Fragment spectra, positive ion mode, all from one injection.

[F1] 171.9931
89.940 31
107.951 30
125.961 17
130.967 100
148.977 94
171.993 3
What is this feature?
Reads as inorganic or metal-containing ion. RT = 0.4 min

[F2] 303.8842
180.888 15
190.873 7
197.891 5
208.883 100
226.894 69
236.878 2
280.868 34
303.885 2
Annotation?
Reads as inorganic or metal-containing ion. RT = 0.5 min

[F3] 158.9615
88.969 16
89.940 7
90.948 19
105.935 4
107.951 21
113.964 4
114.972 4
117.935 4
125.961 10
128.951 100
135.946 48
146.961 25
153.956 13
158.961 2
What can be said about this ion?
Reads as inorganic or metal-containing ion. RT = 0.5 min

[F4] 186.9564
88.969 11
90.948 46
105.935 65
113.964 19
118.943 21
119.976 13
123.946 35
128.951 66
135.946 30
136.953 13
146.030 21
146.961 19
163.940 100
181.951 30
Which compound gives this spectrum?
Reads as inorganic or metal-containing ion. RT = 0.5 min

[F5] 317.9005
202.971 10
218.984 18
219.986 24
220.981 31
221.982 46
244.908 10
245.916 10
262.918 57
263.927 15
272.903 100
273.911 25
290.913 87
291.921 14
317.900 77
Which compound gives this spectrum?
Reads as inorganic or metal-containing ion. RT = 0.5 min

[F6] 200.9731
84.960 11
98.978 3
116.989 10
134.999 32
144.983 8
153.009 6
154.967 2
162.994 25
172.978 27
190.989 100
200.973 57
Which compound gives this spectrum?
Reads as calcium adduct ion (CaC8H3NO3+). RT = 0.5 min

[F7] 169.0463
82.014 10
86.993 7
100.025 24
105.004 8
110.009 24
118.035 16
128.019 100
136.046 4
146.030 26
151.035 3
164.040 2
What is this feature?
Reads as magnesium adduct ion (MgC5H9N2O3+). RT = 0.5 min

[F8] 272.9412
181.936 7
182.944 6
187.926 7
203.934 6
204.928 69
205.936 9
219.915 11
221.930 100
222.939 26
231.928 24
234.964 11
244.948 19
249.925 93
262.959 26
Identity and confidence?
Reads as inorganic or metal-containing ion. RT = 0.5 min

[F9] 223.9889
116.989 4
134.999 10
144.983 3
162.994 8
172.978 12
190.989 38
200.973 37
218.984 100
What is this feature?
Reads as metal adduct ion. RT = 0.5 min

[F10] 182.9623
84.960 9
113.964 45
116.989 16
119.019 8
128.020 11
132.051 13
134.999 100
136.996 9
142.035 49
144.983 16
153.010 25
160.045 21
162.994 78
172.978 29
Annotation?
Reads as inorganic or metal-containing ion. This scan alone may not settle the call. RT = 0.5 min

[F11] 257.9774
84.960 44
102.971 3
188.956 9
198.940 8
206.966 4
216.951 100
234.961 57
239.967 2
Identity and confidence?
Reads as inorganic or metal-containing ion. RT = 0.5 min

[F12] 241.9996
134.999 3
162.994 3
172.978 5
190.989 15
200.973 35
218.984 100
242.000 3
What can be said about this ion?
Reads as inorganic or metal-containing ion. RT = 0.5 min

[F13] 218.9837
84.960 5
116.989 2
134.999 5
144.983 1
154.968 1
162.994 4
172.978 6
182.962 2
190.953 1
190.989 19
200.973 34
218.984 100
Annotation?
Reads as inorganic or metal-containing ion. This scan alone may not settle the call. RT = 0.5 min

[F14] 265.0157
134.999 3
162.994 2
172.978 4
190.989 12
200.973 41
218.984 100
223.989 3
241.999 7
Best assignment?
Reads as metal adduct ion. RT = 0.5 min

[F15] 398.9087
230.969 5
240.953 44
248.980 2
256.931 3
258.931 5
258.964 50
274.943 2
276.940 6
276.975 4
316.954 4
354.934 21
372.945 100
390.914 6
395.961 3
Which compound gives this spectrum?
Reads as inorganic or metal-containing ion. RT = 0.5 min

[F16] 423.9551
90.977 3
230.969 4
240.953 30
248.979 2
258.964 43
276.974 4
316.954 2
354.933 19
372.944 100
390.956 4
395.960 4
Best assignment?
Reads as inorganic or metal-containing ion. RT = 0.5 min

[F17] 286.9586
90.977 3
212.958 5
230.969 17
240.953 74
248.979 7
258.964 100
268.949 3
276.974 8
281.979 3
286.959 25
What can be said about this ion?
Reads as inorganic or metal-containing ion. RT = 0.5 min

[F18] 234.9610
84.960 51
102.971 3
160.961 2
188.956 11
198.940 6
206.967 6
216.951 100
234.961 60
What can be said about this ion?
Reads as inorganic or metal-containing ion. RT = 0.5 min

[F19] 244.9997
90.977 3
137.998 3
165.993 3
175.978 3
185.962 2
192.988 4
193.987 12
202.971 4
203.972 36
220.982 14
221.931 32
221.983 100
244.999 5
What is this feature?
Reads as inorganic or metal-containing ion. RT = 0.6 min

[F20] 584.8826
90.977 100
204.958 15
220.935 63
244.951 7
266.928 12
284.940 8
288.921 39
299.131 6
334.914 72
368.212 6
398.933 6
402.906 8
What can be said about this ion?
Reads as inorganic or metal-containing ion. RT = 0.6 min

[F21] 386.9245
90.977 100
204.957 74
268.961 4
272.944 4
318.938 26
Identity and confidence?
Reads as inorganic or metal-containing ion. RT = 0.6 min

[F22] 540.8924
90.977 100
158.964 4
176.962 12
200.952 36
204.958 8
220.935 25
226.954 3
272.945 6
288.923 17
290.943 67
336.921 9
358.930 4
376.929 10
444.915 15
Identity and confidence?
Reads as inorganic or metal-containing ion. RT = 0.6 min

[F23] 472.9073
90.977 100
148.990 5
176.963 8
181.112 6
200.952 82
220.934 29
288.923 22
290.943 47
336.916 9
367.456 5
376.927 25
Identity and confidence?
Reads as inorganic or metal-containing ion. RT = 0.6 min

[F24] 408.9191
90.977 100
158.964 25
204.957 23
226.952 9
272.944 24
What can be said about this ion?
Reads as inorganic or metal-containing ion. RT = 0.6 min

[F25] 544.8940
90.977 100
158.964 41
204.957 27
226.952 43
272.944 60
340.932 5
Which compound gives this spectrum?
Reads as inorganic or metal-containing ion. RT = 0.6 min

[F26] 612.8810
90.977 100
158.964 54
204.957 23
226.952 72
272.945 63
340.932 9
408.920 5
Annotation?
Reads as inorganic or metal-containing ion. RT = 0.6 min

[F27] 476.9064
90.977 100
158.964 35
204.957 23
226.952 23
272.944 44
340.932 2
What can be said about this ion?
Reads as inorganic or metal-containing ion. RT = 0.6 min

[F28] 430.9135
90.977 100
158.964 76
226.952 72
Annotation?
Reads as inorganic or metal-containing ion. RT = 0.6 min

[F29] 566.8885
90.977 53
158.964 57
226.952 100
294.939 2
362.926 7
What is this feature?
Reads as inorganic or metal-containing ion. RT = 0.6 min

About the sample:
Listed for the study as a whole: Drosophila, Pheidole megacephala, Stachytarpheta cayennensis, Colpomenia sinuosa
Mass spectrometer: Q Exactive
Extract: methanol-water (7:3)
Latitude and longitude as deposited: 21.64 N, 158.06 W
Method: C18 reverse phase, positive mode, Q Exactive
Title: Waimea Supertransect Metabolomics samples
